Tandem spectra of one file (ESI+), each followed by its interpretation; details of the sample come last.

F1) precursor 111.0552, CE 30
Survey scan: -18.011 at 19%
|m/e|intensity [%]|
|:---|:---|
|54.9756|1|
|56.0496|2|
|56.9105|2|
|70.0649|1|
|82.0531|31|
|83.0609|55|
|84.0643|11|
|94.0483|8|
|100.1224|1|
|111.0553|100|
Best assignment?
[M+H]+ of C5H6N2O; best candidate, uncertain: Imidazole-4-acetaldehyde, O=CCc1c[nH]cn1. Class: Azoles. RT = 554 s.
Assigned peaks: 83.0609 C4H7N2+ (CO lost); 111.0553 C5H7N2O+ (precursor)
Ranked candidates for C5H6N2O [M+H]+: Imidazole-4-acetaldehyde, O=CCc1c[nH]cn1 (0.50); not listed (0.50)

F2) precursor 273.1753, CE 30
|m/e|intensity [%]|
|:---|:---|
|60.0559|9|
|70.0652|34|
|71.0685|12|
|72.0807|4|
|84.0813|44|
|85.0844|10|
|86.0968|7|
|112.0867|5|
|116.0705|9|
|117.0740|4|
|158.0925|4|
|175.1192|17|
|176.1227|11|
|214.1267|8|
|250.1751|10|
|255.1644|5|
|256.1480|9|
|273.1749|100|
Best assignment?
Likely formula C11H21N5O3 ([M+H]+, ion C11H22N5O3+). Class: Carboxylic acids and derivatives. What was isolated is the M+1 isotope of that ion. The spectrum may be mixed. RT = 555 s

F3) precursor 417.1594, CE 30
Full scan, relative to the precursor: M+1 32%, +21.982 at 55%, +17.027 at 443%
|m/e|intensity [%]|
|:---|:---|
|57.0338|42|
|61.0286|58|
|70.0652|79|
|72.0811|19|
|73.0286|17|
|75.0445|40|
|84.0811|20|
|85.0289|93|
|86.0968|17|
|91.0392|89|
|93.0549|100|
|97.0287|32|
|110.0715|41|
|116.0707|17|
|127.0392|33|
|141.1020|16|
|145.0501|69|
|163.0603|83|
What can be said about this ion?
Ranked ion formulas (unconfirmed): C20H25N4O4S+, score 0.65. Top candidate: [M+H]+ of C20H24N4O4S. Under C20H25N4O4S+: peaks explained: 141.1020 C7H13N2O+, 127.0392 C6H7O3+, 116.0707 C5H10NO2+, 110.0715 C5H8N3+, 97.0287 C5H5O2+, 93.0549 C3H9O3+, 91.0392 C3H7O3+, 86.0968 C5H12N+, 85.0289 C4H5O2+, 84.0811 C5H10N+, 75.0445 C3H7O2+, 73.0286 C3H5O2+, 72.0811 C4H10N+, 70.0652 C4H8N+, 61.0286 C2H5O2+, 57.0338 C3H5O+. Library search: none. RT = 555 s

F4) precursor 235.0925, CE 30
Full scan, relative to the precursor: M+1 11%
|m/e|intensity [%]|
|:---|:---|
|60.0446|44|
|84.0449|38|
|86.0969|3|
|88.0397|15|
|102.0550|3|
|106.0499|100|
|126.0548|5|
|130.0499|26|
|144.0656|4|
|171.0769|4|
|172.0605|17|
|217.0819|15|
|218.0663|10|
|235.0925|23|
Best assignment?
[M+H]+ of C8H14N2O6, probably NC(CCC(=O)NC(CO)C(=O)O)C(=O)O. Class: Carboxylic acids and derivatives. RT = 556 s.
Assigned peaks: 60.0446 C2H6NO+; 84.0449 C4H6NO+; 88.0397 C3H6NO2+; 106.0499 C3H8NO3+; 126.0548 C6H8NO2+; 130.0499 C5H8NO3+ (piece *C(=O)CCC(N)C(=O)O); 171.0769 C7H11N2O3+ (CH2O2 + H2O lost); 172.0605 C7H10NO4+ (CH5NO2 lost); 217.0819 C8H13N2O5+ (H2O lost); 218.0663 C8H12NO6+ (NH3 lost); 235.0925 C8H15N2O6+ (precursor)
Ranked candidates for C8H14N2O6 [M+H]+: NC(CCC(=O)NC(CO)C(=O)O)C(=O)O (0.77); not listed (0.23)

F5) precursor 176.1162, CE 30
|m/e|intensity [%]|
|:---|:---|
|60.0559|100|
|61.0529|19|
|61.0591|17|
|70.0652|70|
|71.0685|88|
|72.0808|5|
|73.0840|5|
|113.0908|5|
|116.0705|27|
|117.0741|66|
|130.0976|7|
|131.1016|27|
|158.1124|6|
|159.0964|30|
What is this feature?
Low-mass fragments fit 130.0976 C5H12N3O+, 116.0705 C5H10NO2+, 72.0808 C4H10N+, 70.0652 C4H8N+. Possible markers: 70.0652 (proline immonium). No formula scored well. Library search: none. The spectrum may be mixed. RT = 557 s

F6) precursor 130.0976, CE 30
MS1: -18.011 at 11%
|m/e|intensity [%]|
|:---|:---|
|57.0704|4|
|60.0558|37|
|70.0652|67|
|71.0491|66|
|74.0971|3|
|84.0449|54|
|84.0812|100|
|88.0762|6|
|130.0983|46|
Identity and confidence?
The ion is C5H12N3O+. Possibly formed in the source. RT = 558 s.
Assigned peaks: 70.0652 C4H8N+ (CH4N2O lost); 71.0491 C4H7O+ (CH5N3 lost); 84.0449 C4H6NO+ (CH6N2 lost); 88.0762 C4H10NO+ (CH2N2 lost); 130.0983 C5H12N3O+ (precursor)

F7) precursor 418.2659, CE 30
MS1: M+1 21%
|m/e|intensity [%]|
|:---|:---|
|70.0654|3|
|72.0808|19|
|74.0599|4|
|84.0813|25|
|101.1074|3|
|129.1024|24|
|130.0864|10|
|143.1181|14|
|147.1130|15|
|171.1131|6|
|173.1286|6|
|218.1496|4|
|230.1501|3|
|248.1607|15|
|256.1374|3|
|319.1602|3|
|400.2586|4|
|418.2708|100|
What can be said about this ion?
Ranked ion formulas (unconfirmed): C18H36N5O6+, score 0.88. Top candidate: [M+H]+ of C18H35N5O6. Under C18H36N5O6+: fragments: 248.1607 C10H22N3O4+, 230.1501 C10H20N3O3+, 218.1496 C9H20N3O3+, 173.1286 C8H17N2O2+, 171.1131 C8H15N2O2+, 147.1130 C6H15N2O2+, 143.1181 C7H15N2O+, 130.0864 C6H12NO2+, 129.1024 C6H13N2O+, 101.1074 C5H13N2+, 84.0813 C5H10N+, 74.0599 C3H8NO+, 72.0808 C4H10N+, 70.0654 C4H8N+. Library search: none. RT = 558 s

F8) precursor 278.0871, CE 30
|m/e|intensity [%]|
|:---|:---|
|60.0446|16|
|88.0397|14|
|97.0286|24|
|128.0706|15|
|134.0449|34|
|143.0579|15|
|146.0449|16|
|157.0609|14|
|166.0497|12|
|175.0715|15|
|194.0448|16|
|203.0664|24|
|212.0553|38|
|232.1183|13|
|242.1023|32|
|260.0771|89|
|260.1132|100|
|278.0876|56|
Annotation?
The ion is C10H16NO8+. Another ion of the same compound would help confirm this. The spectrum may be mixed. RT = 561 s.
Assigned peaks: 60.0446 C2H6NO+; 88.0397 C3H6NO2+; 97.0286 C5H5O2+; 128.0706 C6H10NO2+; 134.0449 C4H8NO4+; 146.0449 C5H8NO4+; 166.0497 C8H8NO3+; 194.0448 C9H8NO4+ (CH8O4 lost); 212.0553 C9H10NO5+ (CH6O3 lost); 260.0771 C10H14NO7+ (H2O lost); 278.0876 C10H16NO8+ (precursor)

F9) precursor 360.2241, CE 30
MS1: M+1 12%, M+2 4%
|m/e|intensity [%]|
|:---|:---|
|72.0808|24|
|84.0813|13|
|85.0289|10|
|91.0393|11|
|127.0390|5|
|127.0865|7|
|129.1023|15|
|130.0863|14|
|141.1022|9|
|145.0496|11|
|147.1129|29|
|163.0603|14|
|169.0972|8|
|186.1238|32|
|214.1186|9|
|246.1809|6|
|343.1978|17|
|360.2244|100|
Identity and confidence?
[M+H]+ of C15H29N5O5; a weak lead is Asn-Val-Lys, CC(C)C(NC(=O)C(N)CC(N)=O)C(=O)NC(CCCCN)C(=O)O or something close to it. Class: Polypeptides. RT = 561 s.
Assigned peaks: 72.0808 C4H10N+; 84.0813 C5H10N+; 85.0289 C4H5O2+; 91.0393 C3H7O3+; 127.0390 C6H7O3+; 127.0865 C6H11N2O+; 129.1023 C6H13N2O+; 130.0863 C6H12NO2+; 141.1022 C7H13N2O+; 145.0496 C6H9O4+; 147.1129 C6H15N2O2+; 163.0603 C6H11O5+; 169.0972 C8H13N2O2+; 186.1238 C8H16N3O2+; 214.1186 C9H16N3O3+; 246.1809 C11H24N3O3+; 343.1978 C15H27N4O5+ (NH3 lost); 360.2244 C15H30N5O5+ (precursor)
Ranked candidates for C15H29N5O5 [M+H]+: Asn-Val-Lys, CC(C)C(NC(=O)C(N)CC(N)=O)C(=O)NC(CCCCN)C(=O)O (0.51); not listed (0.49)

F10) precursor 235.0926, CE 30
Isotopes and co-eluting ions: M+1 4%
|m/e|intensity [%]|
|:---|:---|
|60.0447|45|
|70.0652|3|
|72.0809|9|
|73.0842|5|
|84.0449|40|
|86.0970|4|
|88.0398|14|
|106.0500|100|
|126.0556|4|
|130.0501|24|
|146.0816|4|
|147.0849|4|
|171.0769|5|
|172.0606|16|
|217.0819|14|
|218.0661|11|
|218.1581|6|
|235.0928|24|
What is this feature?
[M+H]+ of C8H14N2O6; a weak lead is H-glu-ser-oh, NC(CCC(=O)O)C(=O)NC(CO)C(=O)O or something close to it. Class: Carboxylic acids and derivatives. RT = 561 s.
Assigned peaks: 60.0447 C2H6NO+; 72.0809 C4H10N+; 84.0449 C4H6NO+; 88.0398 C3H6NO2+; 106.0500 C3H8NO3+; 126.0556 C6H8NO2+; 130.0501 C5H8NO3+; 146.0816 C6H12NO3+ (C2H3NO3 lost); 171.0769 C7H11N2O3+ (CH2O2 + H2O lost); 172.0606 C7H10NO4+ (CH5NO2 lost); 217.0819 C8H13N2O5+ (H2O lost); 218.0661 C8H12NO6+ (NH3 lost); 235.0928 C8H15N2O6+ (precursor)
Ranked candidates for C8H14N2O6 [M+H]+: H-glu-ser-oh, NC(CCC(=O)O)C(=O)NC(CO)C(=O)O (0.65); NC(CCC(=O)NC(CO)C(=O)O)C(=O)O (0.03); not listed (0.32)

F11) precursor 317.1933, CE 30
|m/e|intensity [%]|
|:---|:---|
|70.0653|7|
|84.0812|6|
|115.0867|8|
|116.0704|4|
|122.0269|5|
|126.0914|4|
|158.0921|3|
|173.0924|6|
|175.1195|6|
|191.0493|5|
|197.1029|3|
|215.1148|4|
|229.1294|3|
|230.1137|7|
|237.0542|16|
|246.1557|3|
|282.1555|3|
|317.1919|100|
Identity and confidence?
Likely formula C12H24N6O4 ([M+H]+, ion C12H25N6O4+). A better scan would help confirm this. RT = 564 s.
Assigned peaks: 70.0653 C4H8N+; 84.0812 C5H10N+; 115.0867 C5H11N2O+; 116.0704 C5H10NO2+; 126.0914 C7H12NO+; 158.0921 C6H12N3O2+; 173.0924 C7H13N2O3+; 175.1195 C6H15N4O2+; 197.1029 C8H13N4O2+; 215.1148 C8H15N4O3+; 229.1294 C9H17N4O3+ (C3H8N2O lost); 230.1137 C9H16N3O4+ (C3H9N3 lost); 246.1557 C9H20N5O3+ (C3H5NO lost); 282.1555 C12H20N5O3+ (H2O + NH3 lost); 317.1919 C12H25N6O4+ (precursor)
Ranked candidates for C12H24N6O4 [M+H]+: alanylalanylarginine, CC(N)C(=O)NC(C)C(=O)NC(CCCN=C(N)N)C(=O)O (0.26); CNCC(=O)NC(C)C(=O)NC(CCCN=C(N)N)C(=O)O (0.04); not listed (0.70)

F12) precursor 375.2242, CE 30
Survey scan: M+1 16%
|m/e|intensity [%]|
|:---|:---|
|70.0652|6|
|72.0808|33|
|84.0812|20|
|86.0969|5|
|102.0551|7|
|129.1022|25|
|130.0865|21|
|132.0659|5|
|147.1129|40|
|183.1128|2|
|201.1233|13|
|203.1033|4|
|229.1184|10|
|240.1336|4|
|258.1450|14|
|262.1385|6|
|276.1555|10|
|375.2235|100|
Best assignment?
[M+H]+ of C16H30N4O6; a weak lead is glutamylvalyllysine, CC(C)C(NC(=O)C(N)CCC(=O)O)C(=O)NC(CCCCN)C(=O)O or something close to it. Class: Polypeptides. RT = 566 s.
Assigned peaks: 70.0652 C4H8N+; 72.0808 C4H10N+; 84.0812 C5H10N+; 86.0969 C5H12N+; 102.0551 C4H8NO2+; 129.1022 C6H13N2O+; 130.0865 C6H12NO2+; 132.0659 C5H10NO3+; 147.1129 C6H15N2O2+; 183.1128 C9H15N2O2+; 201.1233 C9H17N2O3+; 203.1033 C8H15N2O4+; 229.1184 C10H17N2O4+; 240.1336 C11H18N3O3+; 258.1450 C11H20N3O4+; 276.1555 C11H22N3O5+ (C5H9NO lost); 375.2235 C16H31N4O6+ (precursor)
Ranked candidates for C16H30N4O6 [M+H]+: glutamylvalyllysine, CC(C)C(NC(=O)C(N)CCC(=O)O)C(=O)NC(CCCCN)C(=O)O (0.55); not listed (0.45)

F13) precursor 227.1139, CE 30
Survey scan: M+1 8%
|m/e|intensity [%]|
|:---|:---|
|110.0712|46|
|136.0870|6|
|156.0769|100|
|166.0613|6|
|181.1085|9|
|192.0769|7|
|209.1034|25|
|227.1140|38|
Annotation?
[M+H]+ of C9H14N4O3; a weak lead is Alanylhistidine, CC(N)C(=O)NC(Cc1cnc[nH]1)C(=O)O or something close to it. Class: Carboxylic acids and derivatives. RT = 568 s.
Assigned peaks: 110.0712 C5H8N3+; 136.0870 C7H10N3+ (C2H5NO3 lost); 156.0769 C6H10N3O2+ (C3H5NO lost); 166.0613 C7H8N3O2+ (C2H7NO lost); 181.1085 C8H13N4O+ (CH2O2 lost); 192.0769 C9H10N3O2+ (H2O + NH3 lost); 209.1034 C9H13N4O2+ (H2O lost); 227.1140 C9H15N4O3+ (precursor)
Ranked candidates for C9H14N4O3 [M+H]+: Alanylhistidine, CC(N)C(=O)NC(Cc1cnc[nH]1)C(=O)O (0.66); 2,5-diamino-3-(1H-imidazol-5-yl)-4-oxohexanoic acid, CC(N)C(=O)C(c1cnc[nH]1)C(N)C(=O)O (0.06); not listed (0.28)

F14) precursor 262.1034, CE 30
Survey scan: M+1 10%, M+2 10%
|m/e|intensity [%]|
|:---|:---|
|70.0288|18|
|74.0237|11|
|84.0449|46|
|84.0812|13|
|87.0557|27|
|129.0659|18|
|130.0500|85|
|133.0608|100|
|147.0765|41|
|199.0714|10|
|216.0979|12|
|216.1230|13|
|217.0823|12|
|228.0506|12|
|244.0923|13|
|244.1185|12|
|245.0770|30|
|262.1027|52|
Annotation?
[M+H]+ of C9H15N3O6; a weak lead is NC(=O)CCC(NC(=O)CC(N)C(=O)O)C(=O)O or something close to it. RT = 571 s.
Assigned peaks: 70.0288 C3H4NO+; 74.0237 C2H4NO2+; 84.0449 C4H6NO+; 84.0812 C5H10N+; 87.0557 C3H7N2O+; 129.0659 C5H9N2O2+; 130.0500 C5H8NO3+; 133.0608 C4H9N2O3+; 147.0765 C5H11N2O3+; 199.0714 C8H11N2O4+ (CH5NO2 lost); 216.0979 C8H14N3O4+ (CH2O2 lost); 217.0823 C8H13N2O5+ (CH3NO lost); 244.0923 C9H14N3O5+ (H2O lost); 245.0770 C9H13N2O6+ (NH3 lost); 262.1027 C9H16N3O6+ (precursor)
Ranked candidates for C9H15N3O6 [M+H]+: NC(=O)CCC(NC(=O)CC(N)C(=O)O)C(=O)O (0.27); aspartylglutamine, NC(=O)CCC(NC(=O)C(N)CC(=O)O)C(=O)O (0.12); gamma-Glutamylasparagine, NC(=O)CC(NC(=O)CCC(N)C(=O)O)C(=O)O (0.06); not listed (0.55)

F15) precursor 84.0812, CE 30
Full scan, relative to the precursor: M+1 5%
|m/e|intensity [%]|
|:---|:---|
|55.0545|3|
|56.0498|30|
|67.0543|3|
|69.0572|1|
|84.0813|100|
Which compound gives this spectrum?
Losses from the precursor: C2H4 to 56.0498. Low-mass fragments fit 67.0543 C5H7+, 56.0498 C3H6N+, 55.0545 C4H7+. No formula scored well. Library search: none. RT = 572 s

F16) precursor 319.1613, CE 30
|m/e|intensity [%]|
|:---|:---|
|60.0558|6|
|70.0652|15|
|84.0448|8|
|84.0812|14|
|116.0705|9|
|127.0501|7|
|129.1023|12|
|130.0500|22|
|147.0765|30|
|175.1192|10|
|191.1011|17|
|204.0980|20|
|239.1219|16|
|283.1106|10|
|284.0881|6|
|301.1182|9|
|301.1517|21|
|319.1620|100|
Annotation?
Best ion formula, uncertain: C12H23N4O6+. The spectrum may be mixed. RT = 579 s.
Assigned peaks: 70.0652 C4H8N+; 84.0448 C4H6NO+; 84.0812 C5H10N+; 116.0705 C5H10NO2+; 127.0501 C5H7N2O2+; 129.1023 C6H13N2O+; 130.0500 C5H8NO3+; 147.0765 C5H11N2O3+; 175.1192 C6H15N4O2+; 204.0980 C7H14N3O4+; 301.1517 C12H21N4O5+ (H2O lost); 319.1620 C12H23N4O6+ (precursor)

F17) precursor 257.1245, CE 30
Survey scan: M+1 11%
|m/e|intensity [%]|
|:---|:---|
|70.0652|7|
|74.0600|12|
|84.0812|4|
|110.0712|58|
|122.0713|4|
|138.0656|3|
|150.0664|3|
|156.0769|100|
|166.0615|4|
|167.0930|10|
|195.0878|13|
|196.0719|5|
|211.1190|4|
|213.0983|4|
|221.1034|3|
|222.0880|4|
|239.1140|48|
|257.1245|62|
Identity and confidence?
[M+H]+ of C10H16N4O4; a weak lead is Thr-His, CC(O)C(N)C(=O)NC(Cc1cnc[nH]1)C(=O)O or something close to it. Class: Carboxylic acids and derivatives. RT = 580 s.
Assigned peaks: 70.0652 C4H8N+; 74.0600 C3H8NO+; 110.0712 C5H8N3+; 122.0713 C6H8N3+; 156.0769 C6H10N3O2+; 167.0930 C7H11N4O+ (C3H6O3 lost); 195.0878 C8H11N4O2+ (C2H6O2 lost); 196.0719 C8H10N3O3+ (C2H7NO lost); 222.0880 C10H12N3O3+ (H2O + NH3 lost); 239.1140 C10H15N4O3+ (H2O lost); 257.1245 C10H17N4O4+ (precursor)
Ranked candidates for C10H16N4O4 [M+H]+: Thr-His, CC(O)C(N)C(=O)NC(Cc1cnc[nH]1)C(=O)O (0.70); not listed (0.30)

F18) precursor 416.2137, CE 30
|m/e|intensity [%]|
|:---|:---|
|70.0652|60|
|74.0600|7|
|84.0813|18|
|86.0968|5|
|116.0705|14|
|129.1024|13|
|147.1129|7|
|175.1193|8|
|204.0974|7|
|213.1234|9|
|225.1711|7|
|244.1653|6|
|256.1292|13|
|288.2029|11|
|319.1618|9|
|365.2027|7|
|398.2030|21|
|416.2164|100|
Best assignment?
Likely formula C17H29N5O7 ([M+H]+, ion C17H30N5O7+). Class: Carboxylic acids and derivatives. The spectrum may be mixed. RT = 583 s.
Assigned peaks: 70.0652 C4H8N+; 74.0600 C3H8NO+; 84.0813 C5H10N+; 86.0968 C5H12N+; 116.0705 C5H10NO2+; 129.1024 C6H13N2O+; 147.1129 C6H15N2O2+; 175.1193 C6H15N4O2+; 204.0974 C7H14N3O4+; 213.1234 C10H17N2O3+; 225.1711 C11H21N4O+; 244.1653 C11H22N3O3+; 256.1292 C11H18N3O4+; 288.2029 C12H26N5O3+; 319.1618 C12H23N4O6+ (C5H7NO lost); 398.2030 C17H28N5O6+ (H2O lost); 416.2164 C17H30N5O7+ (precursor)

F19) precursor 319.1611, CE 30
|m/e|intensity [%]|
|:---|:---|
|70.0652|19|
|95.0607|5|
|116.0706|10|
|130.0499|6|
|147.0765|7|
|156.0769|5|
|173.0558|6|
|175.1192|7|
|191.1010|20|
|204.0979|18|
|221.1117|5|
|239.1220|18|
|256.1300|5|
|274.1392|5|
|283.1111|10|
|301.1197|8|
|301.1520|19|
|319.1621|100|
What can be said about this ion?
Likely formula C12H22N4O6 ([M+H]+, ion C12H23N4O6+). Class: Carboxylic acids and derivatives. The spectrum may be mixed. RT = 584 s.
Assigned peaks: 70.0652 C4H8N+; 95.0607 C5H7N2+; 116.0706 C5H10NO2+; 130.0499 C5H8NO3+; 147.0765 C5H11N2O3+; 156.0769 C6H10N3O2+; 173.0558 C6H9N2O4+; 175.1192 C6H15N4O2+; 204.0979 C7H14N3O4+; 256.1300 C11H18N3O4+ (CH5NO2 lost); 274.1392 C11H20N3O5+ (CH3NO lost); 319.1621 C12H23N4O6+ (precursor)
Ranked candidates for C12H22N4O6 [M+H]+: Imidazolone A, NC(CCCN=C1NC(=O)C(CC(O)C(O)CO)N1)C(=O)O (0.08); N=C(NCCCC(N)C(=O)O)NC(CCCC(=O)O)C(=O)O (0.08); N=C(N)NCCCC(NC(CCCC(=O)O)C(=O)O)C(=O)O (0.03); not listed (0.81)

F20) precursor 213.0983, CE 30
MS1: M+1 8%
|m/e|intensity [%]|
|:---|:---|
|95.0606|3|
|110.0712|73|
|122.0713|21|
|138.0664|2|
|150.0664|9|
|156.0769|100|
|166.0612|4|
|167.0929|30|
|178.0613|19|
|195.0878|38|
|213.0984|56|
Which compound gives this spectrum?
Likely Gly-his, NCC(=O)NC(Cc1cnc[nH]1)C(=O)O or a close isomer (C8H12N4O3, [M+H]+). Class: Carboxylic acids and derivatives. RT = 585 s.
Assigned peaks: 110.0712 C5H8N3+; 122.0713 C6H8N3+ (C2H5NO3 lost); 150.0664 C7H8N3O+ (CH5NO2 lost); 156.0769 C6H10N3O2+ (C2H3NO lost); 166.0612 C7H8N3O2+ (CH5NO lost); 167.0929 C7H11N4O+ (CH2O2 lost); 178.0613 C8H8N3O2+ (H2O + NH3 lost); 195.0878 C8H11N4O2+ (H2O lost); 213.0984 C8H13N4O3+ (precursor)
Ranked candidates for C8H12N4O3 [M+H]+: Gly-his, NCC(=O)NC(Cc1cnc[nH]1)C(=O)O (0.74); not listed (0.26)

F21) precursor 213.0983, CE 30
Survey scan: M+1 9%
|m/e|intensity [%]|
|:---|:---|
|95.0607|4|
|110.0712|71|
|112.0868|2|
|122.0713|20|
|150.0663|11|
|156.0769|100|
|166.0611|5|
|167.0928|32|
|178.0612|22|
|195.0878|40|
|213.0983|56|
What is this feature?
Likely Gly-his, NCC(=O)NC(Cc1cnc[nH]1)C(=O)O or a close isomer (C8H12N4O3, [M+H]+). Class: Carboxylic acids and derivatives. RT = 590 s.
Assigned peaks: 110.0712 C5H8N3+; 122.0713 C6H8N3+ (C2H5NO3 lost); 150.0663 C7H8N3O+ (CH5NO2 lost); 156.0769 C6H10N3O2+ (C2H3NO lost); 166.0611 C7H8N3O2+ (CH5NO lost); 167.0928 C7H11N4O+ (CH2O2 lost); 178.0612 C8H8N3O2+ (H2O + NH3 lost); 195.0878 C8H11N4O2+ (H2O lost); 213.0983 C8H13N4O3+ (precursor)
Ranked candidates for C8H12N4O3 [M+H]+: Gly-his, NCC(=O)NC(Cc1cnc[nH]1)C(=O)O (0.74); not listed (0.26)

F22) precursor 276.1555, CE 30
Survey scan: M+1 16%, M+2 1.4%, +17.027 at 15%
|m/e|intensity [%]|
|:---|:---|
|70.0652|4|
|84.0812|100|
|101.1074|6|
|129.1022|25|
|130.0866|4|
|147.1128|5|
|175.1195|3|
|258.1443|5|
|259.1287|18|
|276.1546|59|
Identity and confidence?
[M+H]+ of C11H21N3O5; a weak lead is lysylglutamic acid, NCCCCC(N)C(=O)NC(CCC(=O)O)C(=O)O or something close to it. Class: Carboxylic acids and derivatives. RT = 590 s.
Assigned peaks: 84.0812 C5H10N+; 101.1074 C5H13N2+; 129.1022 C6H13N2O+; 130.0866 C6H12NO2+; 147.1128 C6H15N2O2+; 258.1443 C11H20N3O4+ (H2O lost); 259.1287 C11H19N2O5+ (NH3 lost); 276.1546 C11H22N3O5+ (precursor)
Ranked candidates for C11H21N3O5 [M+H]+: lysylglutamic acid, NCCCCC(N)C(=O)NC(CCC(=O)O)C(=O)O (0.52); gamma-Glutamyllysine, NCCCCC(NC(=O)CCC(N)C(=O)O)C(=O)O (0.03); not listed (0.45)

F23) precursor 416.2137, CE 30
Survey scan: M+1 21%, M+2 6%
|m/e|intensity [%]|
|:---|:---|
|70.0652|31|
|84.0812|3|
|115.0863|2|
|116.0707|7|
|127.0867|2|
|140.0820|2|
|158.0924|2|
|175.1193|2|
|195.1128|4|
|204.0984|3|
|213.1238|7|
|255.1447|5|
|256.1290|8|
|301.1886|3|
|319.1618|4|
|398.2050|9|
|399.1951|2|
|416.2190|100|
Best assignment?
Low-mass fragments fit 158.0924 C6H12N3O2+, 140.0820 C6H10N3O+, 127.0867 C6H11N2O+, 116.0707 C5H10NO2+, 115.0863 C5H11N2O+, 84.0812 C5H10N+, 70.0652 C4H8N+. Possible markers: 70.0652 (proline immonium). Ranked ion formulas (unconfirmed): C17H30N5O7+, score 0.36. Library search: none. RT = 591 s

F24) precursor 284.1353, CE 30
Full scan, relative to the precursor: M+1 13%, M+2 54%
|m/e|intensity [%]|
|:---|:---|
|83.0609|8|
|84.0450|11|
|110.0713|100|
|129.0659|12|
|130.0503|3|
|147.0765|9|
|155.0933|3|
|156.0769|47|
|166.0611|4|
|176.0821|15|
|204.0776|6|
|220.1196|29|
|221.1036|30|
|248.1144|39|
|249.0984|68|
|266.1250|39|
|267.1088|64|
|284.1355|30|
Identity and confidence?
[M+H]+ of C11H17N5O4; a weak lead is glutaminylhistidine, NC(=O)CCC(N)C(=O)NC(Cc1cnc[nH]1)C(=O)O or something close to it. Class: Carboxylic acids and derivatives. RT = 592 s.
Assigned peaks: 83.0609 C4H7N2+; 84.0450 C4H6NO+; 110.0713 C5H8N3+; 129.0659 C5H9N2O2+; 147.0765 C5H11N2O3+; 156.0769 C6H10N3O2+; 176.0821 C9H10N3O+; 204.0776 C10H10N3O2+ (CH8N2O2 lost); 220.1196 C10H14N5O+ (CH2O2 + H2O lost); 221.1036 C10H13N4O2+ (CH5NO2 lost); 248.1144 C11H14N5O2+ (2 H2O lost); 249.0984 C11H13N4O3+ (H2O + NH3 lost); 266.1250 C11H16N5O3+ (H2O lost); 267.1088 C11H15N4O4+ (NH3 lost); 284.1355 C11H18N5O4+ (precursor)
Ranked candidates for C11H17N5O4 [M+H]+: glutaminylhistidine, NC(=O)CCC(N)C(=O)NC(Cc1cnc[nH]1)C(=O)O (0.50); not listed (0.50)

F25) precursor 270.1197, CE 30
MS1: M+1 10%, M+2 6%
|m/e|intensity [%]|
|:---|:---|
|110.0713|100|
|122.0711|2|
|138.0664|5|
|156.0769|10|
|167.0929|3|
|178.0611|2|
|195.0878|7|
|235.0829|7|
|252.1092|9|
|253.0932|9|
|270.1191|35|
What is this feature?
[M+H]+ of C10H15N5O4; a weak lead is Histidinyl-Asparagine, NC(=O)CC(NC(=O)C(N)Cc1cnc[nH]1)C(=O)O or something close to it. Class: Carboxylic acids and derivatives. RT = 592 s.
Assigned peaks: 110.0713 C5H8N3+; 138.0664 C6H8N3O+; 156.0769 C6H10N3O2+; 195.0878 C8H11N4O2+ (C2H5NO2 lost); 235.0829 C10H11N4O3+ (H2O + NH3 lost); 252.1092 C10H14N5O3+ (H2O lost); 253.0932 C10H13N4O4+ (NH3 lost); 270.1191 C10H16N5O4+ (precursor)
Ranked candidates for C10H15N5O4 [M+H]+: Histidinyl-Asparagine, NC(=O)CC(NC(=O)C(N)Cc1cnc[nH]1)C(=O)O (0.07); Asparaginyl-Histidine, NC(=O)CC(N)C(=O)NC(Cc1c[nH]cn1)C(=O)O (0.06); not listed (0.87)

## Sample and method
Acquired on: Thermo Q Exactive HF hybrid Orbitrap
This injection: run type: pooled QC; chromatography: HILIC; XBridge BEH Amide (100 x 2.1mm,2.5um); material: Feces
Dataset: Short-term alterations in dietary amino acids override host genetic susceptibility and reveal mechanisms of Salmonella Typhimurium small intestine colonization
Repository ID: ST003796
